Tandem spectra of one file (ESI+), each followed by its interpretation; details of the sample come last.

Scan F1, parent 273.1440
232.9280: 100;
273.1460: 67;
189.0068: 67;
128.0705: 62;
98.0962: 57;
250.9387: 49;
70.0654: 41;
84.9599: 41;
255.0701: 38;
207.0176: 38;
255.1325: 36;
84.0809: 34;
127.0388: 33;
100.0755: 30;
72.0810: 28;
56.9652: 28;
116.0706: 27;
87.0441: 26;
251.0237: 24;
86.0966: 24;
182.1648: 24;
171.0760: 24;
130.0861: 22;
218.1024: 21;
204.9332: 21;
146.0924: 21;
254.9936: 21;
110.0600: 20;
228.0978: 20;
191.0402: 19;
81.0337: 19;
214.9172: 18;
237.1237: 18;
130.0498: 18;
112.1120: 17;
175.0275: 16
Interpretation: Mass differences fit H2O to 255.1325, 2 H2O to 237.1237, C8H13NO5 to 70.0654. Fragments with one fitting formula: 171.0760 C7H11N2O3+, 130.0861 C6H12NO2+, 130.0498 C5H8NO3+, 128.0705 C6H10NO2+, 127.0388 C6H7O3+, 116.0706 C5H10NO2+, 112.1120 C7H14N+, 110.0600 C6H8NO+, 100.0755 C5H10NO+, 98.0962 C6H12N+, 87.0441 C4H7O2+, 86.0966 C5H12N+, 84.0809 C5H10N+, 81.0337 C5H5O+, 72.0810 C4H10N+, 70.0654 C4H8N+. Retention time: 0.4 min.

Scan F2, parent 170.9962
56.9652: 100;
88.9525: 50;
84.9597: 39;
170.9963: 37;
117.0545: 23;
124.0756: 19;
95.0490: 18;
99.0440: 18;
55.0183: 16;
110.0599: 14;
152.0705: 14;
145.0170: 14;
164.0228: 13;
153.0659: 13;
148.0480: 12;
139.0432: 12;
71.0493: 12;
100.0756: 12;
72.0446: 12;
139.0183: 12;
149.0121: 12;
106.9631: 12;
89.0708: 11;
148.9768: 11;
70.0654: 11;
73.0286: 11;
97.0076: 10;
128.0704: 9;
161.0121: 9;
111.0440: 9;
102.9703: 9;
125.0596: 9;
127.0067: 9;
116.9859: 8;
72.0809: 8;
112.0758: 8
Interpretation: Fragments with one fitting formula: 73.0286 C3H5O2+, 55.0183 C3H3O+. Retention time: 0.5 min.

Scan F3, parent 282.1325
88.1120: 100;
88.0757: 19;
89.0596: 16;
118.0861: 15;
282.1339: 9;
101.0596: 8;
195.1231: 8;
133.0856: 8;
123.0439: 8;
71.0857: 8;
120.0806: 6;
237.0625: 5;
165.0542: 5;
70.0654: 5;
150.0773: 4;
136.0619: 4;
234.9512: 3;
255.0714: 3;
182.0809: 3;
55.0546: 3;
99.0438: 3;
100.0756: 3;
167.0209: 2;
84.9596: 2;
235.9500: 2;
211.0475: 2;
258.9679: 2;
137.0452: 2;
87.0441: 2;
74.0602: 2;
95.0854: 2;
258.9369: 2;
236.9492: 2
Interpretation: Likely formula C14H19NO5 ([M+H]+, ion C14H20NO5+). Confidence 0.70. Retention time: 0.5 min.
Fragment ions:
m/z 282.1339 precursor
m/z 165.0542 C9H9O3+
m/z 123.0439 C7H7O2+
m/z 120.0806 C8H10N+
m/z 118.0861 C5H12NO2+
m/z 101.0596 C5H9O2+
m/z 89.0596 C4H9O2+
m/z 88.1120 C5H14N+
m/z 88.0757 C4H10NO+
m/z 71.0857 C5H11+
m/z 70.0654 C4H8N+

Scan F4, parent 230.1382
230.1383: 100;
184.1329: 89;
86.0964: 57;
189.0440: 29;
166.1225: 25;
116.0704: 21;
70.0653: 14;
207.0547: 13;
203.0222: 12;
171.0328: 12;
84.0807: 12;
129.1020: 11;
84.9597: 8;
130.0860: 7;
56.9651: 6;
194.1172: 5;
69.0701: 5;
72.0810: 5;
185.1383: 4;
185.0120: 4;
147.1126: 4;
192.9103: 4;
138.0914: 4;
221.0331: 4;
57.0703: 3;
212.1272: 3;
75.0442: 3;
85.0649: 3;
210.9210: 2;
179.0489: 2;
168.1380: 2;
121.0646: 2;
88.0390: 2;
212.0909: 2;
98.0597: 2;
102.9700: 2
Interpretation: Likely formula C11H19NO4 ([M+H]+, ion C11H20NO4+). Likely class: Carboxylic acids and derivatives. Confidence 0.90. Retention time: 0.7 min.
Possible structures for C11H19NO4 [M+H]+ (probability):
1-(5-carboxypentyl)pyrrolidine-2-carboxylic acid, O=C(O)CCCCCN1CCCC1C(=O)O 0.48
CC(C)CC(C(=O)O)N1CCCC1C(=O)O 0.04
not listed 0.48
Fragment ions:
m/z 230.1383 precursor
m/z 194.1172 C11H16NO2+ loss of 2 H2O
m/z 184.1329 C10H18NO2+ loss of CH2O2
m/z 166.1225 C10H16NO+ loss of CH2O2 + H2O
m/z 138.0914 C8H12NO+ loss of C3H8O3
m/z 130.0860 C6H12NO2+
m/z 116.0704 C5H10NO2+
m/z 86.0964 C5H12N+
m/z 84.0807 C5H10N+
m/z 72.0810 C4H10N+
m/z 70.0653 C4H8N+
m/z 69.0701 C5H9+

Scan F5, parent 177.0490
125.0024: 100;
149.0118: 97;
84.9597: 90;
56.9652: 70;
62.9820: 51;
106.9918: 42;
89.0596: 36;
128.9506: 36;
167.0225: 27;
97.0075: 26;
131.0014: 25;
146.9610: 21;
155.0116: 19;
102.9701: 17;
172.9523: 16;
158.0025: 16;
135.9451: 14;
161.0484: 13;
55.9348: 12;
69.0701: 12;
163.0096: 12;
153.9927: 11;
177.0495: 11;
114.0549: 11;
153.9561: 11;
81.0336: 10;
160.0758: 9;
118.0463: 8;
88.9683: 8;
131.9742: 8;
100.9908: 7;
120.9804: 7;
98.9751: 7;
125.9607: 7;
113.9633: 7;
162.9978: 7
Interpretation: Fragments with one fitting formula: 114.0549 C5H8NO2+. Retention time: 0.7 min.

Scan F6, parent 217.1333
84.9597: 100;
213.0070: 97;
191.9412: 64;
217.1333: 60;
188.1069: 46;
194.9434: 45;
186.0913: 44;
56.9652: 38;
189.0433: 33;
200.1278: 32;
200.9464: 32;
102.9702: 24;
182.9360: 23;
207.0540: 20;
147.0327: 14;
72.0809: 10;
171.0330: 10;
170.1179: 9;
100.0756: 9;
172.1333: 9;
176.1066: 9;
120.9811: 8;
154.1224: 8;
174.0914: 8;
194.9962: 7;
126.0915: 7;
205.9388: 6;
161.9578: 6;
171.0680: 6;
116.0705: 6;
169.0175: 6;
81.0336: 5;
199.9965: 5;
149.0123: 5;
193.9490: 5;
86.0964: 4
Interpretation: Tentative composition C13H17N2O+. Retention time: 1.3 min.

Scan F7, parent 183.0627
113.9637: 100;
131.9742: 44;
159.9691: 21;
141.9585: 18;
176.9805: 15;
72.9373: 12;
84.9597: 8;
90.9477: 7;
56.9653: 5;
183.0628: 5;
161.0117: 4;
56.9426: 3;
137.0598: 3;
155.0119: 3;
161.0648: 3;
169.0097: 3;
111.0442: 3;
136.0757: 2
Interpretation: Tentative composition C7H12NaO4+. Much of the strong signal is not assigned to this ion. Retention time: 1.5 min.

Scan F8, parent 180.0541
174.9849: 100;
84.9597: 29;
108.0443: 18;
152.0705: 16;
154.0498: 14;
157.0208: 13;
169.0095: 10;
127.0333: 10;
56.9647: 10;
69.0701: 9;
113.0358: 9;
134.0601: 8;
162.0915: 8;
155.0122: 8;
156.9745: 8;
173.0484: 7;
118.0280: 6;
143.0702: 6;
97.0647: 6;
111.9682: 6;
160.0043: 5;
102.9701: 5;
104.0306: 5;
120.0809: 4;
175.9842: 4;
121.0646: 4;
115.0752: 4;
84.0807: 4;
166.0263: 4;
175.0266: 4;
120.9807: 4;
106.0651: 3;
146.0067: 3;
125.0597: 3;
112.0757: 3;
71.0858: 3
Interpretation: Fragments with one fitting formula: 108.0443 C6H6NO+. Retention time: 1.5 min.

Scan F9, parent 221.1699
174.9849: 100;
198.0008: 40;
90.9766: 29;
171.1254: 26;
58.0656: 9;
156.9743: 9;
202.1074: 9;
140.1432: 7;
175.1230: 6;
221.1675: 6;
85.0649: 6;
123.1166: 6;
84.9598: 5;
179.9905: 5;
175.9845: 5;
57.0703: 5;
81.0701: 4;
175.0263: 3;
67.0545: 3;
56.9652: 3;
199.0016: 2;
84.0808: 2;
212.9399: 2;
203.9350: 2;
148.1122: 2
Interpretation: Fragments with one fitting formula: 58.0656 C3H8N+. Retention time: 2.4 min.

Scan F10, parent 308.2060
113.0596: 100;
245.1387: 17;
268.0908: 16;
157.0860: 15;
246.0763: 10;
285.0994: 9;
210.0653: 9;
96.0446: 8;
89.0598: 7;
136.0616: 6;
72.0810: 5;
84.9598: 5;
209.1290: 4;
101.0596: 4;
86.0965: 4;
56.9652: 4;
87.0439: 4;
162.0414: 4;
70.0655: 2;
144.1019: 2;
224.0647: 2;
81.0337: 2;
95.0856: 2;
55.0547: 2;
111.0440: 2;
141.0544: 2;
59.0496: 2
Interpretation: Tentative composition C14H30NO6+. Confidence 0.58. Retention time: 2.5 min.
Fragment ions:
m/z 245.1387 C12H21O5+ loss of C2H9NO
m/z 157.0860 C8H13O3+
m/z 113.0596 C6H9O2+
m/z 101.0596 C5H9O2+
m/z 96.0446 C5H6NO+
m/z 89.0598 C4H9O2+
m/z 72.0810 C4H10N+

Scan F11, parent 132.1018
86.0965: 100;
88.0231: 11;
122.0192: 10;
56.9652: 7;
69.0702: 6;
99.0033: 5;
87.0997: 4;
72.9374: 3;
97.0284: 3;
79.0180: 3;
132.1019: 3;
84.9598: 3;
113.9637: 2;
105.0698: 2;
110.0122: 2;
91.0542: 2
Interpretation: [M+H]+ of C6H13NO2; a weak lead is Leucine, CC(C)CC(N)C(=O)O or something close to it. Likely class: Carboxylic acids and derivatives. Confidence 0.50. Retention time: 2.7 min.
Possible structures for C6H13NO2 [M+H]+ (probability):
Leucine, CC(C)CC(N)C(=O)O 0.50
Isoleucine, CCC(C)C(N)C(=O)O 0.08
Norleucine, CCCCC(N)C(=O)O 0.03
not listed 0.39
Fragment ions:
m/z 132.1019 precursor
m/z 86.0965 C5H12N+ loss of CH2O2
m/z 69.0702 C5H9+ loss of CH5NO2

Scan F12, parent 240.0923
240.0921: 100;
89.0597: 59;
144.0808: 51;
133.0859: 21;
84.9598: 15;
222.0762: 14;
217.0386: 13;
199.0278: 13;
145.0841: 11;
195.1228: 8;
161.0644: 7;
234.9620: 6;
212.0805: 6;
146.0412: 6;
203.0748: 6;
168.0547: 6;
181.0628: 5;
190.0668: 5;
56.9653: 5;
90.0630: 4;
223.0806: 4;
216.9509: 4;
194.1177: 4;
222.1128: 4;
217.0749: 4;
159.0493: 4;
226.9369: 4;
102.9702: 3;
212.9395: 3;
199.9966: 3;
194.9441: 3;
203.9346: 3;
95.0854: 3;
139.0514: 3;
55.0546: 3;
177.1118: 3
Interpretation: Unknown. Retention time: 2.7 min.

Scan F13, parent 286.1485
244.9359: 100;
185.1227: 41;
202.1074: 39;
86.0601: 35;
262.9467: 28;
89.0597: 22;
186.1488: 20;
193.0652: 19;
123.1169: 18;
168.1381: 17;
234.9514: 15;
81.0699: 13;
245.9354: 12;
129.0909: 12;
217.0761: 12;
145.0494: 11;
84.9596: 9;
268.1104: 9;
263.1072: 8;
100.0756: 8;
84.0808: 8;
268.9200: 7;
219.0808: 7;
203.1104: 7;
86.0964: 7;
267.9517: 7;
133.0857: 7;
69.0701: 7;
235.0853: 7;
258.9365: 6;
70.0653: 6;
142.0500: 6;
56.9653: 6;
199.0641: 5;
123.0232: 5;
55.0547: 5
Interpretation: Fragments with one fitting formula: 168.1381 C10H18NO+, 142.0500 C6H8NO3+, 129.0909 C7H13O2+, 123.1169 C9H15+, 100.0756 C5H10NO+, 89.0597 C4H9O2+, 86.0964 C5H12N+, 86.0601 C4H8NO+, 84.0808 C5H10N+, 81.0699 C6H9+, 70.0653 C4H8N+, 69.0701 C5H9+, 55.0547 C4H7+. Retention time: 3.0 min.

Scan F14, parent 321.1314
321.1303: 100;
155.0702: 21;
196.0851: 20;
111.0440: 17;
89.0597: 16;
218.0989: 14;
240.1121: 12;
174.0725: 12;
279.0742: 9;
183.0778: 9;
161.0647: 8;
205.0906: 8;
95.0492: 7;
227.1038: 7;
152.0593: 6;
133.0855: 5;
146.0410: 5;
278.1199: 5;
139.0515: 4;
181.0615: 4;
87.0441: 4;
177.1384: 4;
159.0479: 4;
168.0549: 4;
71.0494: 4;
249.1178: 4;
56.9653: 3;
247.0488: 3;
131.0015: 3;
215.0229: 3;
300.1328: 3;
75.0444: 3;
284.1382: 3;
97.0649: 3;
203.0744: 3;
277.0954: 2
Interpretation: Fragments with one fitting formula: 168.0549 C10H6N3+, 155.0702 C8H11O3+, 111.0440 C6H7O2+, 97.0649 C6H9O+, 95.0492 C6H7O+, 89.0597 C4H9O2+, 87.0441 C4H7O2+, 75.0444 C3H7O2+, 71.0494 C4H7O+. Retention time: 3.1 min.

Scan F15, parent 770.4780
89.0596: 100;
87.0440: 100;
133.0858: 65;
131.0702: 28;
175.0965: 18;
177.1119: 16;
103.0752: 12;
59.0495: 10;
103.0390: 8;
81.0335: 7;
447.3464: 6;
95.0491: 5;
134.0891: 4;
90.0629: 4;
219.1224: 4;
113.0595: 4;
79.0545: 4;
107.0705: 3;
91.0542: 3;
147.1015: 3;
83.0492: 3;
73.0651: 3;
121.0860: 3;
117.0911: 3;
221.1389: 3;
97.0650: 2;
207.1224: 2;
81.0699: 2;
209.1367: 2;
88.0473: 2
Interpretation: Tentative composition C33H72NO18+. Confidence 0.62. Retention time: 3.3 min.
Fragment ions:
m/z 219.1224 C10H19O5+
m/z 177.1119 C8H17O4+
m/z 175.0965 C8H15O4+
m/z 131.0702 C6H11O3+
m/z 113.0595 C6H9O2+
m/z 103.0752 C5H11O2+
m/z 103.0390 C4H7O3+
m/z 95.0491 C6H7O+
m/z 89.0596 C4H9O2+
m/z 87.0440 C4H7O2+
m/z 81.0335 C5H5O+
m/z 59.0495 C3H7O+

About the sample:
Organism or sample type: Homo sapiens
Instrument: Q Exactive
Study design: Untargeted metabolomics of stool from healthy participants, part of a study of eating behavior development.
Method: C18 RP-UHPLC, Q Exactive, positive mode
Material: stool
Clinical group: healthy
Extract: ethanol-water (9:1)
Project: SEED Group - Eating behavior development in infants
